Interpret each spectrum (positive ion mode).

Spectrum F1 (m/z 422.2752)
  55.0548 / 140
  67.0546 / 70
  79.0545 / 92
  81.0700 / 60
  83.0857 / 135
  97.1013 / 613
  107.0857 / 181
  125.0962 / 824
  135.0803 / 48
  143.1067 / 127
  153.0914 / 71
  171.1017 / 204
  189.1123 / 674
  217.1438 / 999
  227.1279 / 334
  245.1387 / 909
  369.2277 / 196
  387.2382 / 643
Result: Ion formula probably C20H40NO8+. Retention 3.8 min.
Annotated peaks: m/z 387.2382 C20H35O7+ (loss of H2O + NH3); m/z 369.2277 C20H33O6+ (loss of 2 H2O + NH3); m/z 245.1387 C12H21O5+; m/z 227.1279 C12H19O4+; m/z 217.1438 C11H21O4+; m/z 189.1123 C9H17O4+; m/z 171.1017 C9H15O3+; m/z 153.0914 C9H13O2+; m/z 143.1067 C8H15O2+; m/z 135.0803 C9H11O+; m/z 125.0962 C8H13O+; m/z 107.0857 C8H11+; m/z 97.1013 C7H13+; m/z 83.0857 C6H11+; m/z 81.0700 C6H9+; m/z 79.0545 C6H7+; m/z 67.0546 C5H7+; m/z 55.0548 C4H7+

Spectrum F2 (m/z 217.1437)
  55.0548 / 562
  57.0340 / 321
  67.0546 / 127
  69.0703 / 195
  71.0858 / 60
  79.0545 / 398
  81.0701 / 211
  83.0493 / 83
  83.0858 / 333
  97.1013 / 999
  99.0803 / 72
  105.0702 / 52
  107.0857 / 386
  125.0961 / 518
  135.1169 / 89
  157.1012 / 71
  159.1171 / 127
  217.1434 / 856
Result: Tentatively the lipid MG 8:0;O (C11H22O5, [M+H-H2O]+). (p = 0.92). Retention 3.8 min.
Annotated peaks: m/z 217.1434 precursor; m/z 135.1169 C10H15+ (loss of CH6O4); m/z 125.0961 C8H13O+ (loss of C3H8O3); m/z 107.0857 C8H11+; m/z 105.0702 C8H9+; m/z 99.0803 C6H11O+; m/z 97.1013 C7H13+; m/z 83.0858 C6H11+; m/z 83.0493 C5H7O+; m/z 81.0701 C6H9+; m/z 79.0545 C6H7+; m/z 71.0858 C5H11+; m/z 69.0703 C5H9+; m/z 67.0546 C5H7+; m/z 57.0340 C3H5O+; m/z 55.0548 C4H7+

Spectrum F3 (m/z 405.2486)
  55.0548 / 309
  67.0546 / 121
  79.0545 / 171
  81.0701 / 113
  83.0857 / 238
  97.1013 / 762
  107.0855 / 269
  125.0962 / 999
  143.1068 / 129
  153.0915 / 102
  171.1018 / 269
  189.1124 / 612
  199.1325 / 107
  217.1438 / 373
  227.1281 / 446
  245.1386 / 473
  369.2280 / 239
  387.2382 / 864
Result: Ion formula probably C20H37O8+. Retention 3.9 min.
Annotated peaks: m/z 387.2382 C20H35O7+ (loss of H2O); m/z 369.2280 C20H33O6+ (loss of 2 H2O); m/z 245.1386 C12H21O5+; m/z 227.1281 C12H19O4+; m/z 217.1438 C11H21O4+; m/z 199.1325 C11H19O3+; m/z 189.1124 C9H17O4+; m/z 171.1018 C9H15O3+; m/z 153.0915 C9H13O2+; m/z 143.1068 C8H15O2+; m/z 125.0962 C8H13O+; m/z 107.0855 C8H11+; m/z 97.1013 C7H13+; m/z 83.0857 C6H11+; m/z 81.0701 C6H9+; m/z 79.0545 C6H7+; m/z 67.0546 C5H7+; m/z 55.0548 C4H7+

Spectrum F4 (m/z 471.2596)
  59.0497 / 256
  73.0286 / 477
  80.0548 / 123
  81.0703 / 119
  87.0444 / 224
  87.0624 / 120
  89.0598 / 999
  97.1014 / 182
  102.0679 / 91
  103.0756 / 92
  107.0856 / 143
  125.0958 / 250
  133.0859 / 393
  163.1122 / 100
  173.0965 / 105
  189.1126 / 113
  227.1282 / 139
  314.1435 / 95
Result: Ion formula probably C24H39O9+. A better scan would help confirm this. (p = 0.87). Retention 3.9 min.
Annotated peaks: m/z 227.1282 C12H19O4+; m/z 189.1126 C9H17O4+; m/z 173.0965 C12H13O+; m/z 163.1122 C11H15O+; m/z 133.0859 C6H13O3+; m/z 125.0958 C8H13O+; m/z 107.0856 C8H11+; m/z 103.0756 C5H11O2+; m/z 97.1014 C7H13+; m/z 89.0598 C4H9O2+; m/z 87.0444 C4H7O2+; m/z 81.0703 C6H9+; m/z 73.0286 C3H5O2+; m/z 59.0497 C3H7O+

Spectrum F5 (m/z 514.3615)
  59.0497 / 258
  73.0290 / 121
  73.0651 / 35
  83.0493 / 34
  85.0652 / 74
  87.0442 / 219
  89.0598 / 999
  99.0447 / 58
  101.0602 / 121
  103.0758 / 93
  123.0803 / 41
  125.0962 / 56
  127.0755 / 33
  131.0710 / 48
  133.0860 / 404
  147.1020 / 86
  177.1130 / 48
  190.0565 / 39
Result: Small ions: 147.1020 C7H15O3+, 133.0860 C6H13O3+, 125.0962 C8H13O+, 103.0758 C5H11O2+, 101.0602 C5H9O2+, 89.0598 C4H9O2+, 87.0442 C4H7O2+, 85.0652 C5H9O+. Often a marker: 133.0860 (polyethylene glycol unit), 89.0598 (polyethylene glycol unit); isomers are possible. Retention 3.9 min.

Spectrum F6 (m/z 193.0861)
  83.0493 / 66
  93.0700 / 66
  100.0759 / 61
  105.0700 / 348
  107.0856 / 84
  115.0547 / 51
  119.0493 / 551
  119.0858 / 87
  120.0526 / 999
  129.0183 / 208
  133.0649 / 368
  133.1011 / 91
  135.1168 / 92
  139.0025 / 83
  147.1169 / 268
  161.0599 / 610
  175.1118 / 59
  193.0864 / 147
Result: Ion formula C11H13O3+; adduct and structure open. (p = 1.00). Retention 3.9 min.
Annotated peaks: m/z 193.0864 precursor; m/z 161.0599 C10H9O2+ (loss of CH4O); m/z 133.0649 C9H9O+ (loss of C2H4O2); m/z 119.0858 C9H11+ (loss of C2H2O3); m/z 119.0493 C8H7O+ (loss of C3H6O2); m/z 115.0547 C9H7+ (loss of C2H6O3); m/z 107.0856 C8H11+ (loss of C3H2O3); m/z 105.0700 C8H9+ (loss of C3H4O3); m/z 93.0700 C7H9+; m/z 83.0493 C5H7O+

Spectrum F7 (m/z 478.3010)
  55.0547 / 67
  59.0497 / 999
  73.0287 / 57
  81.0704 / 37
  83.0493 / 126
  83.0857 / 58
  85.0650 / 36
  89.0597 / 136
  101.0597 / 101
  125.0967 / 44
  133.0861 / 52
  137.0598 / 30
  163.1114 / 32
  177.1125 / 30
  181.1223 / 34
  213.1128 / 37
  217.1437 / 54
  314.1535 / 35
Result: Ion formula probably C23H44NO9+. (p = 0.52). Retention 3.9 min.
Annotated peaks: m/z 217.1437 C11H21O4+; m/z 133.0861 C6H13O3+; m/z 125.0967 C8H13O+; m/z 101.0597 C5H9O2+; m/z 89.0597 C4H9O2+; m/z 83.0857 C6H11+; m/z 83.0493 C5H7O+; m/z 73.0287 C3H5O2+; m/z 59.0497 C3H7O+; m/z 55.0547 C4H7+

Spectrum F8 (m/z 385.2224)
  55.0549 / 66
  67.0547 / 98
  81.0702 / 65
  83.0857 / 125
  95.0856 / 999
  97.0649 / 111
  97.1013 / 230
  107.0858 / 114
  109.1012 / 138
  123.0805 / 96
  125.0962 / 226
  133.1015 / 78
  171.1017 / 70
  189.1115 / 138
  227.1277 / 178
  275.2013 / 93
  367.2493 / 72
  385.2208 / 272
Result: Ion C20H33O7+, likely [M+H]+ of C20H32O7; structure open. A better scan would help confirm this. (p = 0.71). Retention 3.9 min.
Annotated peaks: m/z 385.2208 precursor; m/z 275.2013 C18H27O2+; m/z 227.1277 C12H19O4+; m/z 189.1115 C9H17O4+; m/z 171.1017 C9H15O3+; m/z 133.1015 C10H13+; m/z 125.0962 C8H13O+; m/z 123.0805 C8H11O+; m/z 109.1012 C8H13+; m/z 107.0858 C8H11+; m/z 97.1013 C7H13+; m/z 97.0649 C6H9O+; m/z 95.0856 C7H11+; m/z 83.0857 C6H11+; m/z 81.0702 C6H9+; m/z 67.0547 C5H7+; m/z 55.0549 C4H7+

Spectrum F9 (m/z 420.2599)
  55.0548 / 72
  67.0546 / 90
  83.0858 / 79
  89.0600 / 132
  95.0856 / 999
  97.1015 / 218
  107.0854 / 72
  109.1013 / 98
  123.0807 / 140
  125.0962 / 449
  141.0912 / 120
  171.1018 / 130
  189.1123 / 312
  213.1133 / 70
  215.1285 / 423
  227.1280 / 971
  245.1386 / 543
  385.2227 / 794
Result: Ion formula probably C20H38NO8+. Retention 3.9 min.
Annotated peaks: m/z 385.2227 C20H33O7+ (loss of H2O + NH3); m/z 245.1386 C12H21O5+; m/z 227.1280 C12H19O4+; m/z 215.1285 C11H19O4+; m/z 213.1133 C11H17O4+; m/z 189.1123 C9H17O4+; m/z 171.1018 C9H15O3+; m/z 141.0912 C8H13O2+; m/z 125.0962 C8H13O+; m/z 123.0807 C8H11O+; m/z 109.1013 C8H13+; m/z 107.0854 C8H11+; m/z 97.1015 C7H13+; m/z 95.0856 C7H11+; m/z 89.0600 C4H9O2+; m/z 83.0858 C6H11+; m/z 67.0546 C5H7+; m/z 55.0548 C4H7+

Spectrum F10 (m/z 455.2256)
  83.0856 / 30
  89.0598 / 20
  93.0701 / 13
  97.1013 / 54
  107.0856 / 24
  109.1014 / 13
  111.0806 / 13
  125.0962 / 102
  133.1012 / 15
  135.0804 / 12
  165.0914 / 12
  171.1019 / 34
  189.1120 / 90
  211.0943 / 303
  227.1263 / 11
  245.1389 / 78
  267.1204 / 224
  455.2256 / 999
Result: Ion formula probably C21H36NaO9+. Retention 4.0 min.
Annotated peaks: m/z 455.2256 precursor; m/z 267.1204 C12H20NaO5+; m/z 245.1389 C12H21O5+; m/z 211.0943 C9H16NaO4+; m/z 189.1120 C9H17O4+; m/z 171.1019 C9H15O3+; m/z 165.0914 C10H13O2+; m/z 133.1012 C10H13+; m/z 125.0962 C8H13O+; m/z 111.0806 C7H11O+; m/z 109.1014 C8H13+; m/z 107.0856 C8H11+; m/z 97.1013 C7H13+; m/z 93.0701 C7H9+; m/z 89.0598 C4H9O2+; m/z 83.0856 C6H11+

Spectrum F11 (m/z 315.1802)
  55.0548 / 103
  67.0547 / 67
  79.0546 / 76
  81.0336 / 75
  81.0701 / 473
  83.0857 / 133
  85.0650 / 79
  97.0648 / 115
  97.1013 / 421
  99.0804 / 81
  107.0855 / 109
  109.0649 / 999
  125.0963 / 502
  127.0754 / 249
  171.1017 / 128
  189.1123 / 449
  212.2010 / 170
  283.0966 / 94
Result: Ion C16H27O6+, likely [M+H]+ of C16H26O6; structure open. (p = 0.81). Retention 4.0 min.
Annotated peaks: m/z 189.1123 C9H17O4+; m/z 171.1017 C9H15O3+; m/z 127.0754 C7H11O2+; m/z 125.0963 C8H13O+; m/z 109.0649 C7H9O+; m/z 107.0855 C8H11+; m/z 99.0804 C6H11O+; m/z 97.1013 C7H13+; m/z 97.0648 C6H9O+; m/z 85.0650 C5H9O+; m/z 83.0857 C6H11+; m/z 81.0701 C6H9+; m/z 81.0336 C5H5O+; m/z 79.0546 C6H7+; m/z 67.0547 C5H7+; m/z 55.0548 C4H7+

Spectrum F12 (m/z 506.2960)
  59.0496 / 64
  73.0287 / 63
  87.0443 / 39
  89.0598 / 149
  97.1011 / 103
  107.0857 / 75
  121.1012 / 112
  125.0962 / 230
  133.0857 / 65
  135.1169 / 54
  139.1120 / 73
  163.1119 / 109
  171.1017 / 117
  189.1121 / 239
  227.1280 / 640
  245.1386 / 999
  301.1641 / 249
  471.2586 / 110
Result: Ion formula probably C24H44NO10+. (p = 0.88). Retention 4.0 min.
Annotated peaks: m/z 471.2586 C24H39O9+ (loss of H2O + NH3); m/z 301.1641 C15H25O6+; m/z 245.1386 C12H21O5+; m/z 227.1280 C12H19O4+; m/z 189.1121 C9H17O4+; m/z 171.1017 C9H15O3+; m/z 163.1119 C11H15O+; m/z 139.1120 C9H15O+; m/z 135.1169 C10H15+; m/z 133.0857 C6H13O3+; m/z 125.0962 C8H13O+; m/z 121.1012 C9H13+; m/z 107.0857 C8H11+; m/z 97.1011 C7H13+; m/z 89.0598 C4H9O2+; m/z 73.0287 C3H5O2+; m/z 59.0496 C3H7O+

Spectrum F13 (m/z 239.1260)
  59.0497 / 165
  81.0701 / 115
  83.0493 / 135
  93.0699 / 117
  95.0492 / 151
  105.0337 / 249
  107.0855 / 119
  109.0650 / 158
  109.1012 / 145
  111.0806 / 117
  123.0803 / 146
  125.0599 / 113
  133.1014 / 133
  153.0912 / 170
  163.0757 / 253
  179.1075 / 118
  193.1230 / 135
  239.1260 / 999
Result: Small ions: 153.0912 C9H13O2+, 133.1014 C10H13+, 125.0599 C7H9O2+, 123.0803 C8H11O+, 111.0806 C7H11O+, 109.1012 C8H13+, 109.0650 C7H9O+, 107.0855 C8H11+, 95.0492 C6H7O+, 93.0699 C7H9+, 83.0493 C5H7O+, 81.0701 C6H9+, 59.0497 C3H7O+. Tentative formulas, best first: C11H20NaO4+ (score 0.09, explains 91%). Retention 4.0 min.

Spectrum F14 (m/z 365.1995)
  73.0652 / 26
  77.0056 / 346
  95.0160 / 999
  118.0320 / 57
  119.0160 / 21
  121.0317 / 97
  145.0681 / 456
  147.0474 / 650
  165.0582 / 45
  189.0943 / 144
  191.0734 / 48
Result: Tentative formulas, best first: C17H33O6S+ (score 0.56, explains 93%). Top candidate: [M+H]+ of C17H32O6S. Under C17H33O6S+: peaks explained: 191.0734 C8H15O3S+, 189.0943 C9H17O2S+, 165.0582 C6H13O3S+, 147.0474 C6H11O2S+, 145.0681 C7H13OS+, 121.0317 C4H9O2S+, 95.0160 C2H7O2S+, 77.0056 C2H5OS+. Retention 4.1 min.

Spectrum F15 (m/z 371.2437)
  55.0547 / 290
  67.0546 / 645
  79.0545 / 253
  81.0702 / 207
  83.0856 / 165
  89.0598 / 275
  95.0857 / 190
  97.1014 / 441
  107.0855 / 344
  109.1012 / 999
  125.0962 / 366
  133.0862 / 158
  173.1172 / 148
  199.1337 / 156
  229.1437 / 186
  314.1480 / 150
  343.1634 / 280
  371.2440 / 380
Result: Ion C20H35O6+, likely [M+H]+ of C20H34O6; structure open. (p = 0.77). Retention 4.1 min.
Annotated peaks: m/z 371.2440 precursor; m/z 229.1437 C12H21O4+; m/z 199.1337 C11H19O3+; m/z 173.1172 C9H17O3+; m/z 133.0862 C6H13O3+; m/z 125.0962 C8H13O+; m/z 109.1012 C8H13+; m/z 107.0855 C8H11+; m/z 97.1014 C7H13+; m/z 95.0857 C7H11+; m/z 89.0598 C4H9O2+; m/z 83.0856 C6H11+; m/z 81.0702 C6H9+; m/z 79.0545 C6H7+; m/z 67.0546 C5H7+; m/z 55.0547 C4H7+

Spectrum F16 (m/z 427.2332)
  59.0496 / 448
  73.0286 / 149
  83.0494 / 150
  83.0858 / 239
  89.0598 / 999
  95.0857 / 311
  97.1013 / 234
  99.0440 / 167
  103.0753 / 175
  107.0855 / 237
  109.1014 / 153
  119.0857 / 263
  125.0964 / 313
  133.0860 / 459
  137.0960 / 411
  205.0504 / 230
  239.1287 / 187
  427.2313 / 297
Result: Tentative formulas, best first: C22H35O8+ (score 0.85, explains 95%). Under C22H35O8+: main product ions: 239.1287 C13H19O4+, 205.0504 C11H9O4+, 137.0960 C9H13O+, 133.0860 C6H13O3+, 125.0964 C8H13O+, 119.0857 C9H11+, 109.1014 C8H13+, 107.0855 C8H11+, 103.0753 C5H11O2+, 99.0440 C5H7O2+, 97.1013 C7H13+, 95.0857 C7H11+, 89.0598 C4H9O2+, 83.0858 C6H11+, 83.0494 C5H7O+, 73.0286 C3H5O2+, 59.0496 C3H7O+. Retention 4.1 min.

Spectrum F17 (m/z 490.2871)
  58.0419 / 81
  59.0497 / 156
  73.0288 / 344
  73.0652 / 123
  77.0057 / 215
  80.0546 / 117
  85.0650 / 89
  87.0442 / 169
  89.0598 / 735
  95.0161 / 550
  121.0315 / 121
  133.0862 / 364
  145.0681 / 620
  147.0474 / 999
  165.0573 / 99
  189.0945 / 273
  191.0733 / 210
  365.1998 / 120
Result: Small ions: 133.0862 C6H13O3+, 89.0598 C4H9O2+, 87.0442 C4H7O2+, 85.0650 C5H9O+, 73.0652 C4H9O+, 73.0288 C3H5O2+. Often a marker: 133.0862 (polyethylene glycol unit), 89.0598 (polyethylene glycol unit); isomers are possible. Retention 4.1 min.

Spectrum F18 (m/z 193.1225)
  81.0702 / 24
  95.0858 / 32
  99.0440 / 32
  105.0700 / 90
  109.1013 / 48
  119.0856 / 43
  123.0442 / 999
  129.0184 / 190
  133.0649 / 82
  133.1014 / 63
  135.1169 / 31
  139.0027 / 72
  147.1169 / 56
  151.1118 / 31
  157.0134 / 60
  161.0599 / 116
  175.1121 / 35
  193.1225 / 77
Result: Ion C12H17O2+, likely [M+H]+ of C12H16O2; structure open. (p = 0.72). Retention 4.1 min.
Annotated peaks: m/z 193.1225 precursor; m/z 147.1169 C11H15+ (loss of CH2O2); m/z 133.1014 C10H13+ (loss of C2H4O2); m/z 133.0649 C9H9O+ (loss of C3H8O); m/z 123.0442 C7H7O2+ (loss of C5H10); m/z 119.0856 C9H11+ (loss of C3H6O2); m/z 109.1013 C8H13+ (loss of C4H4O2); m/z 105.0700 C8H9+ (loss of C4H8O2)

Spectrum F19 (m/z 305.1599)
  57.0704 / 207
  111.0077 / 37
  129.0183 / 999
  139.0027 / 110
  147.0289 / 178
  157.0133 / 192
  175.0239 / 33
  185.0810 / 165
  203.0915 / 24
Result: Tentatively 5-butoxy-3-butoxycarbonyl-3-hydroxy-5-oxopentanoic acid, CCCCOC(=O)CC(O)(CC(=O)O)C(=O)OCCCC or a related isomer (C14H24O7, [M+H]+). Likely class: Carboxylic acids and derivatives. (p = 0.52). Retention 4.2 min.
Annotated peaks: m/z 185.0810 C9H13O4+; m/z 157.0133 C6H5O5+; m/z 147.0289 C5H7O5+; m/z 129.0183 C5H5O4+; m/z 57.0704 C4H9+
Structure candidates for C14H24O7 [M+H]+, most likely first: 5-butoxy-3-butoxycarbonyl-3-hydroxy-5-oxopentanoic acid, CCCCOC(=O)CC(O)(CC(=O)O)C(=O)OCCCC: 21%; 1,3-Dibutyl citrate, CCCCOC(=O)CC(O)(CC(=O)OCCCC)C(=O)O: 21%; CCCCOC(=O)CC(O)(CC(=O)OCC)C(=O)OCC: 3%; not listed: 55%

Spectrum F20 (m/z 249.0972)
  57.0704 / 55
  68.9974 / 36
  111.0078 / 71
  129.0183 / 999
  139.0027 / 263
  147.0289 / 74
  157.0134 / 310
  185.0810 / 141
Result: Tentatively 2-(2-butoxy-2-oxoethyl)-2-hydroxybutanedioic acid, CCCCOC(=O)CC(O)(CC(=O)O)C(=O)O or a related isomer (C10H16O7, [M+H]+). Likely class: Carboxylic acids and derivatives. (p = 0.51). Retention 4.2 min.
Annotated peaks: m/z 185.0810 C9H13O4+ (loss of CH2O2 + H2O); m/z 147.0289 C5H7O5+; m/z 129.0183 C5H5O4+; m/z 111.0078 C5H3O3+; m/z 57.0704 C4H9+
Structure candidates for C10H16O7 [M+H]+, most likely first: 2-(2-butoxy-2-oxoethyl)-2-hydroxybutanedioic acid, CCCCOC(=O)CC(O)(CC(=O)O)C(=O)O: 28%; not listed: 72%

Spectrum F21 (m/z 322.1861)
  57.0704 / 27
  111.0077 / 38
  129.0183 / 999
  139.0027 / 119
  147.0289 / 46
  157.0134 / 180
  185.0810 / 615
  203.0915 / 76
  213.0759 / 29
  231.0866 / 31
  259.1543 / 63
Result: Tentatively 1,3-Dibutyl citrate, CCCCOC(=O)CC(O)(CC(=O)OCCCC)C(=O)O or a related isomer (C14H24O7, [M+NH4]+). (p = 0.51). Retention 4.2 min.
Annotated peaks: m/z 259.1543 C13H23O5+ (loss of CH5NO2); m/z 203.0915 C9H15O5+; m/z 157.0134 C6H5O5+; m/z 147.0289 C5H7O5+; m/z 129.0183 C5H5O4+
Structure candidates for C14H24O7 [M+NH4]+, most likely first: 1,3-Dibutyl citrate, CCCCOC(=O)CC(O)(CC(=O)OCCCC)C(=O)O: 28%; 5-butoxy-3-butoxycarbonyl-3-hydroxy-5-oxopentanoic acid, CCCCOC(=O)CC(O)(CC(=O)O)C(=O)OCCCC: 9%; not listed: 63%

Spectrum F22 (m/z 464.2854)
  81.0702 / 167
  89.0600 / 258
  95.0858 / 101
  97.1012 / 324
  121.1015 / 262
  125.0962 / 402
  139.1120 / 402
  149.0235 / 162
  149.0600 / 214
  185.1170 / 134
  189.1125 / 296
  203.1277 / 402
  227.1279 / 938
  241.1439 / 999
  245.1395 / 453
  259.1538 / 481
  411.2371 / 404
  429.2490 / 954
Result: Ion formula probably C22H42NO9+. Retention 4.2 min.
Annotated peaks: m/z 429.2490 C22H37O8+ (loss of H2O + NH3); m/z 411.2371 C22H35O7+ (loss of 2 H2O + NH3); m/z 259.1538 C13H23O5+; m/z 245.1395 C12H21O5+; m/z 241.1439 C13H21O4+; m/z 227.1279 C12H19O4+; m/z 203.1277 C10H19O4+; m/z 189.1125 C9H17O4+; m/z 185.1170 C10H17O3+; m/z 149.0600 C9H9O2+; m/z 149.0235 C8H5O3+; m/z 139.1120 C9H15O+; m/z 125.0962 C8H13O+; m/z 121.1015 C9H13+; m/z 97.1012 C7H13+; m/z 95.0858 C7H11+; m/z 89.0600 C4H9O2+; m/z 81.0702 C6H9+

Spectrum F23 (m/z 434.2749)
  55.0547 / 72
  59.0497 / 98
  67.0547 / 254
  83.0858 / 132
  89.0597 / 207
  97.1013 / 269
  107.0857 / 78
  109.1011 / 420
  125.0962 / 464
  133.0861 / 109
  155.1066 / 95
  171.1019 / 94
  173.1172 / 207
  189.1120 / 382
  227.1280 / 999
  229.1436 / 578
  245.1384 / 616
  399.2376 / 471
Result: Ion C21H40NO8+, likely [M+NH4]+ of C21H36O8; structure open. (p = 0.96). Retention 4.2 min.
Annotated peaks: m/z 399.2376 C21H35O7+ (loss of H2O + NH3); m/z 245.1384 C12H21O5+; m/z 229.1436 C12H21O4+; m/z 227.1280 C12H19O4+; m/z 189.1120 C9H17O4+; m/z 173.1172 C9H17O3+; m/z 171.1019 C9H15O3+; m/z 155.1066 C9H15O2+; m/z 133.0861 C6H13O3+; m/z 125.0962 C8H13O+; m/z 109.1011 C8H13+; m/z 107.0857 C8H11+; m/z 97.1013 C7H13+; m/z 89.0597 C4H9O2+; m/z 83.0858 C6H11+; m/z 67.0547 C5H7+; m/z 59.0497 C3H7O+; m/z 55.0547 C4H7+

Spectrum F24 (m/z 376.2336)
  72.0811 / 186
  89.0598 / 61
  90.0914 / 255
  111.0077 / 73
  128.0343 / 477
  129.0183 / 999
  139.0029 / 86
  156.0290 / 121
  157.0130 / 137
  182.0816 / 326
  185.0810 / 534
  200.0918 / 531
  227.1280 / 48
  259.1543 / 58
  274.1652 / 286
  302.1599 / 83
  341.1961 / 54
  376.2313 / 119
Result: Ion formula probably C18H34NO7+. (p = 0.51). Retention 4.3 min.
Annotated peaks: m/z 376.2313 precursor; m/z 341.1961 C18H29O6+ (loss of H2O + NH3); m/z 302.1599 C14H24NO6+ (loss of C4H10O); m/z 274.1652 C13H24NO5+; m/z 259.1543 C13H23O5+; m/z 227.1280 C12H19O4+; m/z 200.0918 C9H14NO4+; m/z 185.0810 C9H13O4+; m/z 182.0816 C9H12NO3+; m/z 157.0130 C6H5O5+; m/z 156.0290 C6H6NO4+; m/z 129.0183 C5H5O4+; m/z 128.0343 C5H6NO3+; m/z 111.0077 C5H3O3+; m/z 90.0914 C4H12NO+; m/z 89.0598 C4H9O2+; m/z 72.0811 C4H10N+

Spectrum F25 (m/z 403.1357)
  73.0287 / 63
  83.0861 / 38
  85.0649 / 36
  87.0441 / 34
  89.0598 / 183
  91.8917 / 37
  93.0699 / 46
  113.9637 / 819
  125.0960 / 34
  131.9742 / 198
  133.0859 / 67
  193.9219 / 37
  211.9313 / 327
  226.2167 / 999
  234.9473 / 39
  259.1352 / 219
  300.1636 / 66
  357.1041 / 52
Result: Small ions: 133.0859 C6H13O3+, 89.0598 C4H9O2+, 73.0287 C3H5O2+. Often a marker: 89.0598 (polyethylene glycol unit); isomers are possible. Retention 4.3 min.

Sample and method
Species: Homo sapiens
Acquired on: Q Exactive
Material: skin swab
Project: Pharm vs Control Skin study
Repository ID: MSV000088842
